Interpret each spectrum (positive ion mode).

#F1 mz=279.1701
120.0809/100 "C8H10N+"
72.0811/68 "C4H10N+"
180.1021/68 "C10H14NO2+ loss of C5H9NO"
86.0966/34 "C5H12N+"
279.1704/6 "C15H23N2O3+ precursor"
166.0867/3
163.0756/3
158.0272/3
121.0650/3
103.0542/2
Result: [M+H]+ of C15H22N2O3; a weak lead is COC(=O)C(Cc1ccccc1)NC(=O)C(N)C(C)C or something close to it. Likely class: Carboxylic acids and derivatives. Estimated probability 0.59. RT 8.2 min.
Structure candidates for C15H22N2O3 [M+H]+, most likely first: 0.59 COC(=O)C(Cc1ccccc1)NC(=O)C(N)C(C)C; 0.08 methyl 2-(2-aminopentanoylamino)-3-phenylpropanoate, CCCC(N)C(=O)NC(Cc1ccccc1)C(=O)OC; 0.33 not listed

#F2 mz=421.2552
337.2124/100 "C18H29N2O4+ loss of CH8O4"
164.1073/43 "C10H14NO+"
385.2341/40 "C19H33N2O6+ loss of 2 H2O"
86.0966/35 "C5H12N+"
230.1390/29 "C11H20NO4+"
224.1285/18 "C12H18NO3+"
212.1284/17 "C11H18NO3+"
367.2238/13 "C19H31N2O5+ loss of 3 H2O"
146.1177/12 "C7H16NO2+"
259.2018/11 "C13H27N2O3+"
81.0338/10 "C5H5O+"
277.1913/10 "C16H25N2O2+"
194.1178/9 "C11H16NO2+"
272.1492/9 "C13H22NO5+"
196.1333/9 "C11H18NO2+"
135.0806/6 "C9H11O+"
120.0810/6 "C8H10N+"
108.0444/6 "C6H6NO+"
97.0286/6 "C5H5O2+"
403.2440/6 "C19H35N2O7+ loss of H2O"
96.0445/6 "C5H6NO+"
128.1071/5 "C7H14NO+"
Result: Best ion formula, uncertain: C19H37N2O8+. Estimated probability 0.56. RT 8.2 min.
Structure candidates for C19H36N2O8 [M+H]+, most likely first: 0.15 COC(=O)C(CC(C)C)NC(=O)C(CC(C)C)NCC(=O)C(O)C(O)C(O)CO (in silico); 0.85 not listed

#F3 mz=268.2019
250.1916/100 "C14H24N3O+ loss of H2O"
268.2019/50 "C14H26N3O2+ precursor"
81.0450/44 "C4H5N2+"
125.0711/38 "C6H9N2O+"
124.0871/30 "C6H10N3+"
142.0977/23 "C6H12N3O+"
107.0605/21 "C6H7N2+"
95.0605/14 "C5H7N2+"
109.1014/3
Result: [M+H]+ of C14H25N3O2; best candidate, uncertain: CCCCCCCC(=O)NC(CO)Cc1cnc[nH]1. Likely class: Fatty Acyls. Estimated probability 0.64. RT 8.2 min.
Structure candidates for C14H25N3O2 [M+H]+, most likely first: 0.64 CCCCCCCC(=O)NC(CO)Cc1cnc[nH]1; 0.36 not listed

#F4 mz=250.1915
250.1916/100 "C14H24N3O+ precursor"
81.0450/33 "C4H5N2+"
125.0711/30 "C6H9N2O+"
107.0605/16 "C6H7N2+"
95.0605/10 "C5H7N2+"
124.0870/6 "C6H10N3+"
186.0220/1
99.0552/1
80.0497/1
109.1013/1
Result: Best ion formula, uncertain: C14H24N3O+. Estimated probability 0.75. RT 8.2 min.

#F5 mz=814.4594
754.4385/100 "C39H64NO13+ loss of C2H4O2"
814.4598/80 "C41H68NO15+ precursor"
255.2110/65 "C19H27+"
161.1328/43 "C12H17+"
574.3749/31 "C33H52NO7+"
592.3856/30 "C33H54NO8+"
121.0649/22 "C8H9O+"
85.0286/22 "C4H5O2+"
70.0655/21 "C4H8N+"
147.1170/20 "C11H15+"
91.0392/13 "C3H7O3+"
634.3965/13 "C35H56NO9+"
159.1171/12 "C12H15+"
97.0286/12 "C5H5O2+"
119.0858/12 "C9H11+"
105.0699/11 "C8H9+"
435.2747/11 "C25H39O6+"
145.1013/10 "C11H13+"
161.0964/10 "C11H13O+"
545.3483/10 "C32H49O7+"
107.0856/9 "C8H11+"
100.0758/9 "C5H10NO+"
Result: Likely formula C41H67NO15 ([M+H]+, ion C41H68NO15+). Likely class: Steroids and steroid derivatives. Estimated probability 0.75. RT 8.2 min.

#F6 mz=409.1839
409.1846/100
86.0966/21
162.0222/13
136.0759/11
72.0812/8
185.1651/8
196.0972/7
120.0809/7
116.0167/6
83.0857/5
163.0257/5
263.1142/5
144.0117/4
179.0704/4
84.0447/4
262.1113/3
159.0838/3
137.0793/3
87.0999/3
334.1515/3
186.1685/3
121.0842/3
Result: Precursor loses C2H5NO2 to 334.1515. Small ions: 136.0759 C8H10NO+, 120.0809 C8H10N+, 86.0966 C5H12N+, 84.0447 C4H6NO+, 83.0857 C6H11+, 72.0812 C4H10N+. No formula scored well. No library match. RT 8.2 min.

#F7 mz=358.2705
86.0966/100 "C5H12N+"
199.1808/39 "C11H23N2O+"
227.1759/13 "C12H23N2O2+"
245.1863/5 "C12H25N2O3+"
Result: Likely formula C18H35N3O4 ([M+H]+, ion C18H36N3O4+). Estimated probability 0.99. RT 8.2 min.
Structure candidates for C18H35N3O4 [M+H]+, most likely first: 0.15 Leu-leu-leu, CC(C)CC(N)C(=O)NC(CC(C)C)C(=O)NC(CC(C)C)C(=O)O; 0.04 Ile-Ile-Ile, CCC(C)C(N)C(=O)NC(C(=O)NC(C(=O)O)C(C)CC)C(C)CC; 0.81 not listed

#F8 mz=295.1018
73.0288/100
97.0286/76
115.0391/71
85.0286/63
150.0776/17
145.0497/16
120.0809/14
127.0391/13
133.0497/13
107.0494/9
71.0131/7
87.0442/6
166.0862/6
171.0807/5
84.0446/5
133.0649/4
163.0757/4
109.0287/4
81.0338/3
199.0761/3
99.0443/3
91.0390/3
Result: Precursor loses C6H10O5 to 133.0497, C6H12O6 to 115.0391. Small ions: 150.0776 C6H8N5+, 145.0497 C6H9O4+, 133.0497 C5H9O4+, 127.0391 C6H7O3+, 115.0391 C5H7O3+, 107.0494 C7H7O+, 97.0286 C5H5O2+, 87.0442 C4H7O2+, 85.0286 C4H5O2+, 73.0288 C3H5O2+, 71.0131 C3H3O2+. Candidate ion formulas, none certain: C11H19O9+, score 0.37. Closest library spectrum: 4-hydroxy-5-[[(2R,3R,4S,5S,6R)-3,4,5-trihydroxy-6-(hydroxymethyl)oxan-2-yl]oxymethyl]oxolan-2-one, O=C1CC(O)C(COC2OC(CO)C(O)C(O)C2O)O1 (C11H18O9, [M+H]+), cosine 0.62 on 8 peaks; too weak to name it. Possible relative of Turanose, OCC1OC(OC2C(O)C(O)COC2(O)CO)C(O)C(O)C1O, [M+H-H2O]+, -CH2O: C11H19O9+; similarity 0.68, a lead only. RT 8.3 min.

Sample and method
Organism or sample type: Solanum lycopersicum
Instrument: Q Exactive
Method: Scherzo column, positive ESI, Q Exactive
Material: Locular Tissue
Extract: methanol-water (1:1)
Dataset: Tomato Endophyte Positive Mode
Repository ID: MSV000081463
